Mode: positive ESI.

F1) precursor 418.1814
84.083 9, 86.098 18 <C5H12N+>, 98.060 14 <C5H8NO+>, 102.056 12 <C4H8NO2+>, 110.071 20 <C5H8N3+>, 116.070 14 <C5H10NO2+>, 120.081 10 <C8H10N+>, 125.070 10 <C6H9N2O+>, 129.101 21 <C6H13N2O+>, 130.050 13 <C5H8NO3+>, 132.105 12, 143.120 14, 144.066 100 <C6H10NO3+>, 148.060 11 <C5H10NO4+>, 153.102 17 <C8H13N2O+>, 155.081 16 <C7H11N2O2+>, 159.090 20 <C10H11N2+>, 171.110 13, 185.131 9 <C14H17+>, 197.127 20 <C10H17N2O2+>, 199.105 10, 201.105 10, 201.123 10 <C9H17N2O3+>, 217.133 12 <C13H17N2O+>, 243.134 9 <C11H19N2O4+>, 256.142 8, 303.097 19 <C15H15N2O5+>, 306.105 17
Ion C17H28N3O9+, likely [M+H]+ of C17H27N3O9; structure open. This scan alone may not settle the call. Observed at 2.7 min.

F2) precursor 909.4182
86.097 2, 169.134 2, 171.113 5 <C8H15N2O2+>, 175.108 4 <C7H15N2O3+>, 215.140 100 <C10H19N2O3+>, 216.142 11, 217.142 1, 229.118 1, 241.082 1, 288.191 13, 289.193 2, 338.134 5, 339.139 1, 409.206 2, 437.202 2, 454.265 1, 455.214 33, 456.216 8, 457.218 1
Best ion formula, uncertain: C40H61N8O16+. Observed at 2.4 min.
Candidates for C20H30N4O8 [2M+H]+, with the chance of each: CC(C)C(NC(=O)C1CCCN1C(=O)C(CCC(=O)O)NC(=O)C1CCC(=O)N1)C(=O)O (in silico) 0.16; other 0.84

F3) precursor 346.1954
82.066 24 <C5H8N+>, 84.079 25 <C5H10N+>, 86.097 61 <C5H12N+>, 101.072 25 <C4H9N2O+>, 116.070 18 <C5H10NO2+>, 129.103 24 <C6H13N2O+>, 130.069 27, 132.104 32, 136.075 25 <C8H10NO+>, 139.090 19, 141.102 30 <C7H13N2O+>, 142.090 20, 144.081 25 <C10H10N+>, 152.072 22 <C8H10NO2+>, 154.062 20 <C6H8N3O2+>, 157.097 60 <C7H13N2O2+>, 158.059 26 <C10H8NO+>, 166.086 24 <C9H12NO2+>, 169.076 18 <C11H9N2+>, 171.091 30 <C11H11N2+>, 185.091 21 <C8H13N2O3+>, 185.126 19, 187.088 81 <C11H11N2O+>, 201.123 100 <C9H17N2O3+>, 202.125 19, 233.095 31, 247.128 67 <C10H19N2O5+ (loss of C5H9NO)>, 254.165 22
Ion C15H28N3O6+, likely [M+H]+ of C15H27N3O6; structure open. This scan alone may not settle the call. Observed at 2.2 min.
Candidates for C15H27N3O6 [M+H]+, with the chance of each: Glu-Val-Val, CC(C)C(NC(=O)C(NC(=O)C(N)CCC(=O)O)C(C)C)C(=O)O 0.30; other 0.70

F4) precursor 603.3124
110.072 2, 130.050 4, 136.076 10 <C8H10NO+>, 147.076 18 <C5H11N2O3+>, 169.134 14 <C9H17N2O+>, 183.148 2, 197.129 25 <C10H17N2O2+>, 198.131 4, 201.124 2, 211.144 2, 217.120 4, 227.103 8, 229.101 2, 233.128 8 <C13H17N2O2+>, 244.129 100 <C10H18N3O4+>, 245.132 13, 261.124 7 <C14H17N2O3+>, 314.173 3, 316.185 3, 326.171 3, 342.182 3, 360.193 5, 407.191 9, 408.192 4, 457.245 3, 489.231 2, 504.242 4 <C24H34N5O7+ (loss of C5H9NO)>, 603.314 22 <C29H43N6O8+ precursor>
[M+H]+ of C29H42N6O8; probably CC(C)C(N)C(=O)N1CCCC1C(=O)NC(Cc1ccc(O)cc1)C(=O)N1CCCC1C(=O)NC(CCC(N)=O)C(=O)O or a near isomer. Observed at 2.6 min.
Candidates for C29H42N6O8 [M+H]+, with the chance of each: CC(C)C(N)C(=O)N1CCCC1C(=O)NC(Cc1ccc(O)cc1)C(=O)N1CCCC1C(=O)NC(CCC(N)=O)C(=O)O 0.79; other 0.21

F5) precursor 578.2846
116.070 11 <C5H10NO2+>, 120.047 7, 130.087 7 <C6H12NO2+>, 167.083 9 <C8H11N2O2+>, 175.108 11 <C7H15N2O3+>, 181.097 7 <C9H13N2O2+>, 185.092 29 <C8H13N2O3+>, 195.077 7 <C9H11N2O3+>, 203.102 16 <C8H15N2O4+>, 215.138 16 <C10H19N2O3+>, 217.119 12 <C9H17N2O4+>, 229.154 100 <C11H21N2O3+>, 230.158 16, 245.094 9, 249.091 8, 259.074 15, 267.133 10, 268.129 15 <C12H18N3O4+>, 288.099 8, 312.191 17, 332.128 21 <C13H22N3O5S+>, 350.138 26, 358.178 8, 376.189 26, 377.190 7, 496.272 8, 514.285 20, 515.288 8
Ion C24H44N5O9S+, likely [M+H]+ of C24H43N5O9S; structure open. Observed at 2.5 min.

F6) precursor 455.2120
84.083 12 <C5H10N+>, 102.055 25 <C4H8NO2+>, 110.072 15 <C5H8N3+>, 116.071 14 <C5H10NO2+>, 129.100 12 <C6H13N2O+>, 153.139 82 <C9H17N2+>, 154.142 17, 167.080 14 <C8H11N2O2+>, 169.132 18 <C9H17N2O+>, 181.096 60 <C9H13N2O2+>, 181.134 41 <C10H17N2O+>, 182.134 13, 183.114 29 <C9H15N2O2+>, 183.148 14 <C10H19N2O+>, 195.077 12 <C9H11N2O3+>, 199.107 16 <C9H15N2O3+>, 203.105 12, 209.093 19 <C10H13N2O3+>, 209.127 64, 210.128 11, 211.148 15 <C16H19+>, 215.139 100 <C10H19N2O3+>, 216.141 22, 227.100 15 <C5H15N4O6+>, 229.116 29, 241.123 11 <C16H17O2+>, 338.171 32 <C16H24N3O5+>, 453.233 13
Best ion formula, uncertain: C20H31N4O8+. Observed at 2.1 min.
Candidates for C20H32N4O9 [M+H-H2O]+, with the chance of each: CC(C)C(NC(=O)C1CCCN1C(=O)C(CCC(=O)O)NC(=O)C(N)CCC(=O)O)C(=O)O (in silico) 0.14; other 0.86

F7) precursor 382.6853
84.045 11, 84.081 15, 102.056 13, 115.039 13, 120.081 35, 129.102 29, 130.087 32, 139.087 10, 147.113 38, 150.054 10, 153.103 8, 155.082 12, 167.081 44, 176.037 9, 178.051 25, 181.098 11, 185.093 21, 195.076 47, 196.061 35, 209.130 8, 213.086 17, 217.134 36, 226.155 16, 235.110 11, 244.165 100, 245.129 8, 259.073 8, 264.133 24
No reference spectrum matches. Formula: undetermined. Small ions: 102.056 C4H8NO2+, 84.081 C5H10N+, 84.045 C4H6NO+. Observed at 2.6 min.

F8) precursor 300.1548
85.043 17, 86.097 16 <C5H12N+>, 97.039 16 <C4H5N2O+>, 110.072 50 <C5H8N3+>, 113.035 22 <C4H5N2O2+>, 113.108 78 <C6H13N2+>, 114.108 14, 116.071 19 <C5H10NO2+>, 120.081 21 <C8H10N+>, 129.101 20 <C6H13N2O+>, 130.066 85 <C9H8N+>, 136.068 16, 141.102 100 <C7H13N2O+>, 142.104 27, 144.101 13 <C7H14NO2+>, 169.061 16 <C7H9N2O3+>, 169.097 54 <C8H13N2O2+>, 185.053 13, 195.089 21, 195.111 20 <C10H15N2O2+>, 197.068 14, 201.165 13, 211.106 70 <C10H15N2O3+ (loss of C3H7NO2)>, 212.100 15, 235.106 13 <C12H15N2O3+ (loss of CH7NO2)>, 236.109 17, 253.114 16, 281.112 16
Best ion formula, uncertain: C13H22N3O5+. This scan alone may not settle the call. Observed at 2.4 min.

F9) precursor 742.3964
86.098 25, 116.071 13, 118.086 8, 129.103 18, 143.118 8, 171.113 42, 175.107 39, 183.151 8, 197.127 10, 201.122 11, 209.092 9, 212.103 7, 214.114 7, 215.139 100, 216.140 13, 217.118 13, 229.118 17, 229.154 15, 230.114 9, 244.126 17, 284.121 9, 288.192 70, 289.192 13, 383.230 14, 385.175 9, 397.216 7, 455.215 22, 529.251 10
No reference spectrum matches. Formula: undetermined. Small ions: 118.086 C5H12NO2+, 116.071 C5H10NO2+, 86.098 C5H12N+. Observed at 2.5 min.

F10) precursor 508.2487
110.071 100 <C5H8N3+>, 111.073 14, 129.103 8 <C6H13N2O+>, 136.073 6, 156.076 27, 166.062 8 <C7H8N3O2+>, 169.099 6 <C13H13+>, 181.107 11, 183.147 7, 185.090 11, 199.071 6, 205.100 6 <C16H13+>, 209.102 14, 223.155 11, 227.113 54, 228.118 8, 229.153 6 <C11H21N2O3+>, 234.123 11 <C12H16N3O2+>, 244.124 7 <C5H18N5O6+>, 245.124 7 <C9H17N4O4+>, 254.153 6, 300.155 8, 314.167 6, 340.198 7, 391.206 35, 392.207 12, 419.201 18 <C19H27N6O5+ (loss of C3H7NO2)>, 508.248 64 <C22H34N7O7+ precursor>
Ion C22H34N7O7+, likely [M+H]+ of C22H33N7O7; structure open. Observed at 2.1 min.

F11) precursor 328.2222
84.045 5 <C4H6NO+>, 84.083 6, 86.097 27 <C5H12N+>, 98.060 5 <C5H8NO+>, 102.057 4, 110.072 13 <C5H8N3+>, 116.071 76 <C5H10NO2+>, 117.073 6, 118.085 6 <C5H12NO2+>, 123.078 7 <C3H11N2O3+>, 124.088 5 <C6H10N3+>, 126.056 4, 129.103 9 <C6H13N2O+>, 130.051 7 <C5H8NO3+>, 132.080 5 <C9H10N+>, 138.090 4 <C8H12NO+>, 143.117 4, 155.119 4 <C8H15N2O+>, 157.098 4 <C7H13N2O2+>, 183.112 13 <C9H15N2O2+>, 183.149 100 <C10H19N2O+>, 184.154 18, 185.165 29 <C10H21N2O+>, 211.144 11 <C11H19N2O2+>, 215.140 5 <C10H19N2O3+>, 229.154 35 <C11H21N2O3+ (loss of C5H9NO)>, 230.156 5, 235.120 4
Tentatively Diprotin B, CC(C)CC(NC(=O)C1CCCN1C(=O)C(N)C(C)C)C(=O)O or a related isomer (C16H29N3O4, [M+H]+). Observed at 2.4 min.
Candidates for C16H29N3O4 [M+H]+, with the chance of each: Diprotin B, CC(C)CC(NC(=O)C1CCCN1C(=O)C(N)C(C)C)C(=O)O 0.26; CCC(C)C(NC(=O)C1CCCN1C(=O)C(N)C(C)C)C(=O)O 0.14; other 0.60

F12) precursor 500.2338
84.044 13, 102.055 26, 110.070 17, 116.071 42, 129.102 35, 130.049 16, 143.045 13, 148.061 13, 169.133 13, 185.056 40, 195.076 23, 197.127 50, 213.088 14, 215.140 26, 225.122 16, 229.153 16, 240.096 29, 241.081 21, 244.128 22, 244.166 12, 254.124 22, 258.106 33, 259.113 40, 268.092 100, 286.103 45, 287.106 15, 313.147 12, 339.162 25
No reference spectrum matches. Formula: undetermined. Small ions: 116.071 C5H10NO2+, 102.055 C4H8NO2+. Observed at 2.3 min.

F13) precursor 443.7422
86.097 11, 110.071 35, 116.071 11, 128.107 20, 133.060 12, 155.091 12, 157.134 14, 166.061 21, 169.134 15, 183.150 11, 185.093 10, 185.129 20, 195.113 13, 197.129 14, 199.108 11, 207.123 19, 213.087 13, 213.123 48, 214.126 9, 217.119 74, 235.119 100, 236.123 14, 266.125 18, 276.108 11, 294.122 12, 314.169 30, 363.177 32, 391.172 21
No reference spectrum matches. Formula: undetermined. Small ions: 116.071 C5H10NO2+, 86.097 C5H12N+. Observed at 2.7 min.

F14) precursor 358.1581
84.083 14, 86.097 26 <C5H12N+>, 102.055 12 <C4H8NO2+>, 112.114 14, 116.071 74 <C5H10NO2+>, 120.081 83 <C8H10N+>, 129.102 23 <C6H13N2O+>, 132.102 23 <C6H14NO2+>, 139.049 16 <C6H7N2O2+>, 141.103 15 <C7H13N2O+>, 156.080 13 <C11H10N+>, 158.117 16 <C8H16NO2+>, 167.081 65 <C8H11N2O2+>, 180.112 37 <C9H14N3O+>, 181.062 28 <C8H9N2O3+>, 183.116 31 <C14H15+>, 197.129 19 <C10H17N2O2+>, 201.123 47 <C9H17N2O3+>, 209.053 12, 217.134 100 <C13H17N2O+>, 218.137 14, 226.119 18 <C10H16N3O3+>, 229.119 15 <C10H17N2O4+>, 243.133 16 <C11H19N2O4+>, 245.127 18 <C14H17N2O2+>, 247.129 16 <C10H19N2O5+>, 263.139 87 <C14H19N2O3+ (loss of CH5NO4)>, 264.139 16
Best ion formula, uncertain: C15H24N3O7+. This scan alone may not settle the call. Observed at 2.6 min.

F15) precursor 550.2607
110.071 16 <C5H8N3+>, 116.071 9 <C5H10NO2+>, 155.092 6 <C6H11N4O+>, 165.077 3, 190.061 5 <C9H8N3O2+>, 193.072 8, 207.087 3, 217.073 7, 227.113 3, 229.155 4 <C11H21N2O3+>, 235.083 71, 236.086 9, 266.125 4, 294.119 19, 304.104 67, 305.105 12, 322.115 100 <C13H16N5O5+>, 323.116 13, 389.193 17, 390.193 4, 407.203 28, 408.209 5, 417.187 26, 418.189 7, 435.198 35, 436.205 6, 532.249 3, 550.262 15 <C24H36N7O8+ precursor>
Ion C24H36N7O8+, likely [M+H]+ of C24H35N7O8; structure open. This scan alone may not settle the call. Observed at 2.5 min.

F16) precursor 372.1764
84.045 36 <C4H6NO+>, 84.085 17, 86.097 36 <C5H12N+>, 98.097 12 <C6H12N+>, 102.055 21 <C4H8NO2+>, 105.068 9 <C3H9N2O2+>, 110.071 20 <C5H8N3+>, 112.084 15, 113.071 10 <C5H9N2O+>, 116.073 17 <C5H10NO2+>, 129.066 20 <C5H9N2O2+>, 129.102 24 <C6H13N2O+>, 130.049 72 <C5H8NO3+>, 136.076 11 <C8H10NO+>, 141.067 13 <C6H9N2O2+>, 147.053 9, 148.061 50 <C5H10NO4+>, 155.088 12, 156.078 22, 167.083 14 <C8H11N2O2+>, 197.128 100 <C10H17N2O2+>, 198.133 20, 219.106 9, 231.067 14 <C13H11O4+>, 235.120 13 <C10H19O6+>, 240.170 8 <C12H22N3O2+>, 261.139 12, 329.188 14
Best ion formula, uncertain: C16H26N3O7+. Observed at 2.4 min.

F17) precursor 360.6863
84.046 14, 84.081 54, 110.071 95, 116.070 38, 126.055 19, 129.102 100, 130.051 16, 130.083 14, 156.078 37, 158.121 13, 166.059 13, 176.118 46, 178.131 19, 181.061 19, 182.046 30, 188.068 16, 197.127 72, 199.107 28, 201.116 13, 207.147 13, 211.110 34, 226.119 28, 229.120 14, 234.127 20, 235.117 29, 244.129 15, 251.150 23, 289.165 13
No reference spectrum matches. Formula: undetermined. Small ions: 116.070 C5H10NO2+, 84.081 C5H10N+, 84.046 C4H6NO+. Observed at 2.1 min.

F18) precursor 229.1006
83.925 2, 83.980 2, 84.045 8 <C4H6NO+>, 98.060 4 <C5H8NO+>, 106.062 2, 113.113 3, 125.071 100 <C6H9N2O+>, 126.073 10, 128.065 2, 130.064 3, 141.068 4, 143.073 10, 146.101 2, 153.066 4 <C7H9N2O2+ (loss of C3H8S)>, 153.102 33 <C8H13N2O+ (loss of C2H4OS)>, 156.078 3, 157.088 5, 158.058 3, 158.097 10, 167.075 2, 168.080 4, 170.049 2, 172.003 3, 172.077 2, 181.097 54 <C9H13N2O2+ (loss of CH4S)>, 182.099 5, 183.055 2, 183.096 4
Tentatively cyclo(methionylpropyl), CSCCC1NC(=O)C2CCCN2C1=O or a related isomer (C10H16N2O2S, [M+H]+). Observed at 2.3 min.
Candidates for C10H16N2O2S [M+H]+, with the chance of each: cyclo(methionylpropyl), CSCCC1NC(=O)C2CCCN2C1=O 0.52; other 0.48

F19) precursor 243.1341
81.069 8 <C6H9+>, 84.044 100 <C4H6NO+>, 84.081 12 <C5H10N+>, 86.097 50 <C5H12N+>, 102.092 27 <C5H12NO+>, 103.053 9 <C8H7+>, 103.098 9, 110.071 16, 128.106 8 <C7H14NO+>, 129.064 11 <C5H9N2O2+>, 129.104 8, 130.065 30 <C9H8N+>, 132.103 10 <C6H14NO2+>, 136.097 10 <C5H14NO3+>, 143.074 10, 154.075 16, 156.079 11, 165.101 8 <C9H13N2O+ (loss of C2H6O3)>, 169.130 16, 170.140 8, 179.118 8 <C10H15N2O+ (loss of CH2O2 + H2O)>, 180.114 10, 185.091 9 <C8H13N2O3+ (loss of C3H6O)>, 195.055 17, 197.128 37 <C10H17N2O2+ (loss of CH2O2)>, 198.133 11, 212.082 24, 225.123 8 <C11H17N2O3+ (loss of H2O)>
Ion C11H19N2O4+, likely [M+H]+ of C11H18N2O4; structure open. Class: Carboxylic acids and derivatives. Observed at 2.2 min.
Candidates for C11H18N2O4 [M+H]+, with the chance of each: Pyroglutamylleucine, CC(C)CC(NC(=O)C1CCC(=O)N1)C(=O)O 0.20; PyroglutamylIsoleucine, CCC(C)C(NC(=O)C1CCC(=O)N1)C(=O)O 0.04; other 0.76

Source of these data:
Source given for the study: environmental samples
Instrument: maXis
Preparation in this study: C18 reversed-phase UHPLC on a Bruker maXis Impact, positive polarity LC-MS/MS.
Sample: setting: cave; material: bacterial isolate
Title: Cave Bacteria Metabolic Profiling
Keywords: Cave Bacteria
Accession: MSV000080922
